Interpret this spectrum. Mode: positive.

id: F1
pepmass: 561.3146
  129.1032; 13 [C6H13N2O+]
  187.1076; 100 [C8H15N2O3+]
  188.1087; 14
  200.1408; 12
  201.1232; 52 [C9H17N2O3+]
  213.0878; 13 [C9H13N2O4+]
  229.1177; 34 [C10H17N2O4+]
  230.1224; 8
  284.1104; 6
  297.1900; 24 [C13H29O7+]
  302.1293; 16 [C21H18O2+•]
  312.1551; 21 [C16H24O6+•]
  378.2454; 8
  396.2569; 31
  397.2634; 10 [C28H33N2+ (loss of C2H12O8)]
  447.2596; 9
  498.2511; 18 [C28H36NO7+ (loss of C2H9NO)]
  499.2554; 7
Assignment: Tentative composition C30H45N2O8+. RT 2.8 min.
Chance of each structure for C30H44N2O8 [M+H]+: CCOC(=O)CCOc1ccccc1C1CCC(OCC2N(C(=O)OC(C)(C)C)CCC23COCC(=O)N3)CC1 (8%); COC(=O)C(C)COc1ccccc1C1CCC(OCC2N(C(=O)OC(C)(C)C)CCC23COCC(=O)N3)CC1 (6%); other (86%)

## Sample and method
Source given for the study: animalia
Acquired on: maXis
Preparation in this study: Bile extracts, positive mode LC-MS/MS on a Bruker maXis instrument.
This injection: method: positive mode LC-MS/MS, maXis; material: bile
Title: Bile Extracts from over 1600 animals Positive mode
